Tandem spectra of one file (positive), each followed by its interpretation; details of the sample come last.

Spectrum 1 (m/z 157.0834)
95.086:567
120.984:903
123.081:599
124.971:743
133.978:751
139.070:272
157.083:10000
Likely inorganic or metal-containing ion. This scan alone may not settle the call. tR 0.8 min.

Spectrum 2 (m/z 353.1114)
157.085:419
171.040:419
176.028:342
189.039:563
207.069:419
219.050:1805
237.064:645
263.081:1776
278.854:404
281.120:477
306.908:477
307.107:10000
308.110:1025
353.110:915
Mass differences fit CH2O2 to 307.107. Formula candidates: C12H22N2O8P+ (76% of fragment height). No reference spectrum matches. tR 0.9 min.

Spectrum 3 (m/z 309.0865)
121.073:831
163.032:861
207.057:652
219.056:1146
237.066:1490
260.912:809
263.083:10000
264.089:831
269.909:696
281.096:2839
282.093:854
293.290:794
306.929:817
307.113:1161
C17H13N2O4+; most likely C17H12N2O4 as [M+H]+. No structure assigned. This scan alone may not settle the call. tR 0.9 min.
Chance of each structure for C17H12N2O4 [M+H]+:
  35% Flazin, O=C(O)c1cc2c([nH]c3ccccc32)c(-c2ccc(CO)o2)n1
  65% none of these
Peak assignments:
  207.057: C13H7N2O+
  237.066: C14H9N2O2+ (C3H4O2 lost)
  263.083: C16H11N2O2+ (CH2O2 lost)

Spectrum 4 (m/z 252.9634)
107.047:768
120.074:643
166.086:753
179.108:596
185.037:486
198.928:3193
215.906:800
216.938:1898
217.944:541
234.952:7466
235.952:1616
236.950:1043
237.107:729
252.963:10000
Likely inorganic or metal-containing ion. tR 1.0 min.

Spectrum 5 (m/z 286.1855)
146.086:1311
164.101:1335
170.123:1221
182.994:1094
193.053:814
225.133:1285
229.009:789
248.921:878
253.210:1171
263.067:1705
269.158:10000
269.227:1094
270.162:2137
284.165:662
C11H28NO7+; most likely C11H24O7 as [M+NH4]+. No structure assigned. This scan alone may not settle the call. tR 1.0 min.
Chance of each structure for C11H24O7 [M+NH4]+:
  11% 2-[2-[2,3-bis(2-hydroxyethoxy)propoxy]ethoxy]ethanol, OCCOCCOCC(COCCO)OCCO
  11% 1,3-bis[2-(2-hydroxyethoxy)ethoxy]propan-2-ol, OCCOCCOCC(O)COCCOCCO
  6% OCCOCC(CO)(COCCO)COCCO
  5% COCC(CO)(CO)COCC(CO)(CO)CO
  67% none of these
Peak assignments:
  225.133: C9H21O6+ (C2H7NO lost)
  269.158: C11H25O7+ (NH3 lost)

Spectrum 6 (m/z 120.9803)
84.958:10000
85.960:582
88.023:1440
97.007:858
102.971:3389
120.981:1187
Likely inorganic or metal-containing ion. tR 1.0 min.

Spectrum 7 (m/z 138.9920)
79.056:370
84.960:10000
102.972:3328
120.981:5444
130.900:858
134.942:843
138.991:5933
Probably not a sample metabolite as such: calcium adduct ion, CaCH7O5+. tR 1.0 min.

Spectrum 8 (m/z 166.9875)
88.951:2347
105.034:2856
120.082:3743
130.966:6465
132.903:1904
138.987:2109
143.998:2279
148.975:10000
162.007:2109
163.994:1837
Likely inorganic or metal-containing ion. This scan alone may not settle the call. tR 1.1 min.

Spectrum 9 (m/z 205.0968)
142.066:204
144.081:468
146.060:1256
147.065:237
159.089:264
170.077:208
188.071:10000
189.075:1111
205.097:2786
[M+H]+ of C11H12N2O2, probably Tryptophan, NC(Cc1c[nH]c2ccccc12)C(=O)O. tR 1.1 min.
Chance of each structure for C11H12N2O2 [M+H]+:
  83% Tryptophan, NC(Cc1c[nH]c2ccccc12)C(=O)O
  17% none of these
Peak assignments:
  144.081: C10H10N+ (CH3NO2 lost)
  146.060: C9H8NO+ (C2H5NO lost)
  188.071: C11H10NO2+ (NH3 lost)
  205.097: C11H13N2O2+ (precursor)

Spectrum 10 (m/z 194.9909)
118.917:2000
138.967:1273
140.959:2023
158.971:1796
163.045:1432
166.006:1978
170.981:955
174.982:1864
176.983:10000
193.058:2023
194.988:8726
Ion formula probably C6H4NaO6+. This scan alone may not settle the call. tR 1.1 min.

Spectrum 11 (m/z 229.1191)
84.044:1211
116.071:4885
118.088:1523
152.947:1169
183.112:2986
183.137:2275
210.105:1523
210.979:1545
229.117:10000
[M+H]+ of C10H16N2O4; a weak lead is Pyroglutamylvaline, CC(C)C(NC(=O)C1CCC(=O)N1)C(=O)O or something close to it. tR 1.2 min.
Chance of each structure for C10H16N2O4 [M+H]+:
  22% Pyroglutamylvaline, CC(C)C(NC(=O)C1CCC(=O)N1)C(=O)O
  5% Hydroxyprolyl-Proline, O=C(O)C1CCCN1C(=O)C1CC(O)CN1
  73% none of these
Peak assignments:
  84.044: C4H6NO+
  116.071: C5H10NO2+
  118.088: C5H12NO2+
  183.112: C9H15N2O2+ (CH2O2 lost)
  229.117: C10H17N2O4+ (precursor)

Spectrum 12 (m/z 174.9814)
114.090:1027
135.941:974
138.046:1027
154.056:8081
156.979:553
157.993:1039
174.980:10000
Likely inorganic or metal-containing ion. This scan alone may not settle the call. tR 1.2 min.

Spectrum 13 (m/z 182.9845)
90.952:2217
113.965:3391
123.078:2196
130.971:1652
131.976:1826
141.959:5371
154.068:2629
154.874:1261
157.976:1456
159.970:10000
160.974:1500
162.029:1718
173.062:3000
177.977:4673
Likely inorganic or metal-containing ion. tR 1.2 min.

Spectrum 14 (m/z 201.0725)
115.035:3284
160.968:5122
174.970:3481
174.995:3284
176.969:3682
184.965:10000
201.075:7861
Likely inorganic or metal-containing ion. This scan alone may not settle the call. tR 1.2 min.

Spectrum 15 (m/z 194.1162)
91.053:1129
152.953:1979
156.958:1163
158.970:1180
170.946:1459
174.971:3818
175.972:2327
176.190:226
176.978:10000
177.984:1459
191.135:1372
Ion formula probably C11H16NO2+. This scan alone may not settle the call. Some main peaks are unassigned, so the spectrum may be mixed. tR 1.2 min.

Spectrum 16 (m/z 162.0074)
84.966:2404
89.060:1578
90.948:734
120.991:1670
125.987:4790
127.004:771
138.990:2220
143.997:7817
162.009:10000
Mass differences fit H2O to 143.997, 2 H2O to 125.987. Formula: undetermined. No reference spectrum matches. tR 1.3 min.

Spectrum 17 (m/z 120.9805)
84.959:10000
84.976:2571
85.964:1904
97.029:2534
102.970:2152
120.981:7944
Likely inorganic or metal-containing ion. This scan alone may not settle the call. tR 1.4 min.

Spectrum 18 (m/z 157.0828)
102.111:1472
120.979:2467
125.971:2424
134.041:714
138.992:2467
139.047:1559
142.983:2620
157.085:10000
Ion formula probably C6H14NaO3+. This scan alone may not settle the call. tR 1.4 min.

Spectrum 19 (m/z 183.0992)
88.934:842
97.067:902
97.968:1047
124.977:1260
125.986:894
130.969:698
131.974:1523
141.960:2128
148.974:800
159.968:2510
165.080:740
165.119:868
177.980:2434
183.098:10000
Likely inorganic or metal-containing ion. This scan alone may not settle the call. tR 1.4 min.

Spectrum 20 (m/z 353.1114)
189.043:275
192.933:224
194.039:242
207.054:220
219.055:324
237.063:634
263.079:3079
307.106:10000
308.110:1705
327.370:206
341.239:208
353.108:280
Ion formula probably C19H17N2O5+. This scan alone may not settle the call. tR 1.4 min.
Peak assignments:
  307.106: C18H15N2O3+ (CH2O2 lost)

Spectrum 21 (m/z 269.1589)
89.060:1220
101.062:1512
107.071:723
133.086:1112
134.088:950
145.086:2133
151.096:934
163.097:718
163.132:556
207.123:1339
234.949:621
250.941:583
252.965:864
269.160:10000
C11H25O7+; most likely C11H24O7 as [M+H]+. No structure assigned. tR 1.5 min.
Chance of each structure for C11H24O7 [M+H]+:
  14% 1,3-bis[2-(2-hydroxyethoxy)ethoxy]propan-2-ol, OCCOCCOCC(O)COCCOCCO
  7% OCCOCCOCCOCC(O)COCCO (in silico)
  79% none of these
Peak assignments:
  89.060: C4H9O2+
  107.071: C4H11O3+
  133.086: C6H13O3+
  145.086: C7H13O3+
  151.096: C6H15O4+
  163.097: C7H15O4+
  163.132: C8H19O3+
  207.123: C9H19O5+ (C2H6O2 lost)
  269.160: C11H25O7+ (precursor)

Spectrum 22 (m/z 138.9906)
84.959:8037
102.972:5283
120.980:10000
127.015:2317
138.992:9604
Probably not a sample metabolite as such: calcium adduct ion, CaCH7O5+. tR 1.5 min.

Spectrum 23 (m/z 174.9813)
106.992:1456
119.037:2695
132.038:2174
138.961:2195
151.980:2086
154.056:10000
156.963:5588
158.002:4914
Likely inorganic or metal-containing ion. This scan alone may not settle the call. tR 1.6 min.

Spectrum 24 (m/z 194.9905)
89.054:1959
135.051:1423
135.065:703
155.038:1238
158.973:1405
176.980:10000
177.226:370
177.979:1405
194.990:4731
Likely inorganic or metal-containing ion. tR 1.6 min.

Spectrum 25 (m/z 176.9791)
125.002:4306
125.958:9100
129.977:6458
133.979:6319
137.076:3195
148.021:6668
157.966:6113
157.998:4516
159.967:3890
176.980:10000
Likely inorganic or metal-containing ion. This scan alone may not settle the call. tR 1.6 min.

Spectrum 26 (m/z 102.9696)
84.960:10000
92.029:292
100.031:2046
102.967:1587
Likely inorganic or metal-containing ion. tR 1.6 min.

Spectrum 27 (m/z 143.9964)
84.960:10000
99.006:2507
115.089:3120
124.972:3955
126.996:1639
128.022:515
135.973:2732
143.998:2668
Likely inorganic or metal-containing ion. This scan alone may not settle the call. tR 1.6 min.

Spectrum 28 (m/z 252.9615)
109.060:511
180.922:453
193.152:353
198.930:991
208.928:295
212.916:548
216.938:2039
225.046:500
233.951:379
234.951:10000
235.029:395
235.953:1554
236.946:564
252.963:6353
Likely inorganic or metal-containing ion. tR 1.6 min.

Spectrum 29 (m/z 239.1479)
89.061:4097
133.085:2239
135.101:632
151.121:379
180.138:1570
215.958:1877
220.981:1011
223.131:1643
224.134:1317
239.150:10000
[M+H]+ of C10H22O6, probably pentaethylene glycol, OCCOCCOCCOCCOCCO. tR 1.7 min.

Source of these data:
Organism: Homo sapiens
MS platform: maXis
Method: C18 reverse phase, ESI positive, maXis
Extract: ethanol-water 1:1
Material: facial skin swab
Clinical group: healthy
Study: Shiseido skin samples
Keywords: skin, beauty products
MassIVE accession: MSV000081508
